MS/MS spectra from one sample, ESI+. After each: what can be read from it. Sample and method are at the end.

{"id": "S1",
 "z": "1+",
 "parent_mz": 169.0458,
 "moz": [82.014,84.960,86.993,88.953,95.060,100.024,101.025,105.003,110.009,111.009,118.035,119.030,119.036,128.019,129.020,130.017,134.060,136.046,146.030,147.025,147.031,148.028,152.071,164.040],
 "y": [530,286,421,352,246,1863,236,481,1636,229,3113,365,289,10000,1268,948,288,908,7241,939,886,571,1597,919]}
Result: Likely magnesium adduct ion: MgC5H9N2O3+. Retention time: 0.2 min.

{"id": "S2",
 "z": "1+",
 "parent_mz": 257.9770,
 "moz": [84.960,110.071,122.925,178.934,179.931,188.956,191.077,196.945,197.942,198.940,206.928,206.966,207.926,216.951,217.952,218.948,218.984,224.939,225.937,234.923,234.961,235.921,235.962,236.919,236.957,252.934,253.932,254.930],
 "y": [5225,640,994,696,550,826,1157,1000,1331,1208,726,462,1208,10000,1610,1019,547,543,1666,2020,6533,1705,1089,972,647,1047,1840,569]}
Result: Likely inorganic or metal-containing ion. Retention time: 0.2 min.

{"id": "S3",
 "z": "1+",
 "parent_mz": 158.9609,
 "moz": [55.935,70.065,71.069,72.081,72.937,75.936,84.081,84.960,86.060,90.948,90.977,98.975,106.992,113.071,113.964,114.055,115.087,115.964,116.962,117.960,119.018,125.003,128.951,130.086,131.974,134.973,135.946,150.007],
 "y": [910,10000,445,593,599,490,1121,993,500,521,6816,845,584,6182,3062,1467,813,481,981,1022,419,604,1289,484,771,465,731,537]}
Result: Likely iron adduct ion: FeC3H5NO3+. This scan alone may not settle the call. Retention time: 0.2 min.

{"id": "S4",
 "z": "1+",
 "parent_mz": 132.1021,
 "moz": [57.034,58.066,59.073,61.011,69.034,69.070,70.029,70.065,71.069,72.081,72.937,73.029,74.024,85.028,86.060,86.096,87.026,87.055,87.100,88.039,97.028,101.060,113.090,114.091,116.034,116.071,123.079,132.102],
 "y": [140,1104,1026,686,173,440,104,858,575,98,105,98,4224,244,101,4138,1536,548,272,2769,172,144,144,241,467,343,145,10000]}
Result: Fragments: 88.039 C3H6NO2+, 86.096 C5H12N+, 74.024 C2H4NO2+. C6H14NO2+; most likely C6H13NO2 as [M+H]+. No structure assigned. Retention time: 0.3 min.

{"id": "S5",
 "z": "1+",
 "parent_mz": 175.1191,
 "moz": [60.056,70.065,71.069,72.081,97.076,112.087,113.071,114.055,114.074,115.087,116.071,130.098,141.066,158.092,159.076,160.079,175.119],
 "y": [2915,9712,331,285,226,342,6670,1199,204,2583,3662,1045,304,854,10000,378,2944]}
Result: Peaks explained: 113.071 C5H9N2O+, 70.065 C4H8N+. [M+H]+ of C6H14N4O2, probably Arginine, NC(N)=NCCCC(N)C(=O)O. Class: Carboxylic acids and derivatives. Retention time: 0.2 min.
Chance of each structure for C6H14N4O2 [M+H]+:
  Arginine, NC(N)=NCCCC(N)C(=O)O, p=88%
  not listed, p=12%

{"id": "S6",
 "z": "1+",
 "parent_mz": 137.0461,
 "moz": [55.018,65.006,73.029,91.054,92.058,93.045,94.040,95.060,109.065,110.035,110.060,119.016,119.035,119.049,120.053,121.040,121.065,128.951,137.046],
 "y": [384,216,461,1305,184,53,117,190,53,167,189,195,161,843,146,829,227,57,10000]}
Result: Peaks explained: 119.035 C5H3N4+, 110.035 C4H4N3O+, 94.040 C4H4N3+, 55.018 C3H3O+. C5H5N4O+; most likely C5H4N4O as [M+H]+. No structure assigned. Retention time: 0.3 min.

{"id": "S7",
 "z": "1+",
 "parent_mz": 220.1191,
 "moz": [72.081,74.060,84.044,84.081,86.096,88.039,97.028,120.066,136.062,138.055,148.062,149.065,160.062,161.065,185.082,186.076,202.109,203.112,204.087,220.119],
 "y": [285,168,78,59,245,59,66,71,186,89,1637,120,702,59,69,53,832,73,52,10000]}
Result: Peaks explained: 202.109 C10H12N5+, 160.062 C7H6N5+, 148.062 C6H6N5+. Tentatively Zeatin, CC(=CCNc1nc[nH]c2ncnc1-2)CO (C10H13N5O, [M+H]+). Retention time: 0.3 min.
Chance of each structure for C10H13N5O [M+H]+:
  Zeatin, CC(=CCNc1nc[nH]c2ncnc1-2)CO, p=64%
  1-(7H-purin-6-yl)piperidin-4-ol, OC1CCN(c2ncnc3nc[nH]c23)CC1, p=3%
  not listed, p=33%

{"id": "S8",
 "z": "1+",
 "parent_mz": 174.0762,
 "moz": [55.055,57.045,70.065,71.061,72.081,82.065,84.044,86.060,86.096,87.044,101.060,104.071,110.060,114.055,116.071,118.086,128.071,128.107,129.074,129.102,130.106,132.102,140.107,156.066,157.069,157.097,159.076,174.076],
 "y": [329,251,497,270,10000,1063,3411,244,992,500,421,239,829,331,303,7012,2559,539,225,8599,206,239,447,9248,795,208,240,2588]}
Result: Main product ions: 156.066 C7H10NO3+, 72.081 C4H10N+. C7H12NO4+; most likely C7H11NO4 as [M+H]+. No structure assigned. Retention time: 0.3 min.

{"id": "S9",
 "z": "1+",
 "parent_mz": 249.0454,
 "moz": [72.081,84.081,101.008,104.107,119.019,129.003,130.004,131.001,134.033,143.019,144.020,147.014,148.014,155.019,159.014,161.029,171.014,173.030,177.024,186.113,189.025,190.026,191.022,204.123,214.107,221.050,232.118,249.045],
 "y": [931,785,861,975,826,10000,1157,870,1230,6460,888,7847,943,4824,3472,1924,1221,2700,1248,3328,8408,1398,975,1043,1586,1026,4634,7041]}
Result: Mass differences fit CO to 221.050, C2H4O2 to 189.025. Retention time: 0.3 min.

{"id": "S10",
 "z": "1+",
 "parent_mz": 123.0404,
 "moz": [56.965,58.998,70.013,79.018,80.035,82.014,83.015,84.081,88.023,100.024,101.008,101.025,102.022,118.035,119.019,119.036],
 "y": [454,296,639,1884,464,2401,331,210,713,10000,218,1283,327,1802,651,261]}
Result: Likely magnesium adduct ion: MgC4H7N2O+. Retention time: 0.2 min.

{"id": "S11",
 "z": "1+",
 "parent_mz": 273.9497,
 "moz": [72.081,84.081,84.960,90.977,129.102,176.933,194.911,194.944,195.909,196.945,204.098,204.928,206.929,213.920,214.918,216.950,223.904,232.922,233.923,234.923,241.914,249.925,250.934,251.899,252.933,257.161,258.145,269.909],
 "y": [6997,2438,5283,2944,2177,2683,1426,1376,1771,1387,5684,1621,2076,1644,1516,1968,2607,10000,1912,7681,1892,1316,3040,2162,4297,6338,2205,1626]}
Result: Likely inorganic or metal-containing ion. Retention time: 0.2 min.

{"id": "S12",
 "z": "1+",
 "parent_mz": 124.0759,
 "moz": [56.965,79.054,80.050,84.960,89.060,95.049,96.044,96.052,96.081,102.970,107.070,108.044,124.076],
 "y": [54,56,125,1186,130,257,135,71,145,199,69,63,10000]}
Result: Composition C7H10NO+; not identified further. This scan alone may not settle the call. Retention time: 0.4 min.

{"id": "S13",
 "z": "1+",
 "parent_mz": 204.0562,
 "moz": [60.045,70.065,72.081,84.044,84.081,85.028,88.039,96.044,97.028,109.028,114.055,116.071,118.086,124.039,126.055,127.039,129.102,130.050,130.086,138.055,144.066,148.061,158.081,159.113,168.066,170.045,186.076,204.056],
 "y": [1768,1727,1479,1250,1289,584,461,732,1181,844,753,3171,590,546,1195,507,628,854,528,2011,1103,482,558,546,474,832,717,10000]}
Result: Small ions: 158.081 C7H12NO3+, 144.066 C6H10NO3+, 130.086 C6H12NO2+, 130.050 C5H8NO3+, 127.039 C6H7O3+, 126.055 C6H8NO2+. Retention time: 0.3 min.

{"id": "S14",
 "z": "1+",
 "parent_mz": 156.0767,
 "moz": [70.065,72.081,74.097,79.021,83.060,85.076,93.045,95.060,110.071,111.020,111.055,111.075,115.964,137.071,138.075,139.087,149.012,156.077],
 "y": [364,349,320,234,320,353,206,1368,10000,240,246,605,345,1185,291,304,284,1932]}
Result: [M+H]+ of C6H9N3O2, probably histidine, NC(Cc1c[nH]cn1)C(=O)O. Class: Carboxylic acids and derivatives. Retention time: 0.2 min.
Chance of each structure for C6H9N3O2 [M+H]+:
  histidine, NC(Cc1c[nH]cn1)C(=O)O, p=81%
  not listed, p=19%

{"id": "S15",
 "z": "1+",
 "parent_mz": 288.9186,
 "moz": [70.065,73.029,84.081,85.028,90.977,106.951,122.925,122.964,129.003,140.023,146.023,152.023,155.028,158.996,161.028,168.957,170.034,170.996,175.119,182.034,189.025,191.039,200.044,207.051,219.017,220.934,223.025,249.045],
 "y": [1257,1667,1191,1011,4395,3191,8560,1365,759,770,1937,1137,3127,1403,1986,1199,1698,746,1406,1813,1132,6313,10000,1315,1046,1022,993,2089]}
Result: Likely inorganic or metal-containing ion. This scan alone may not settle the call. Retention time: 0.2 min.
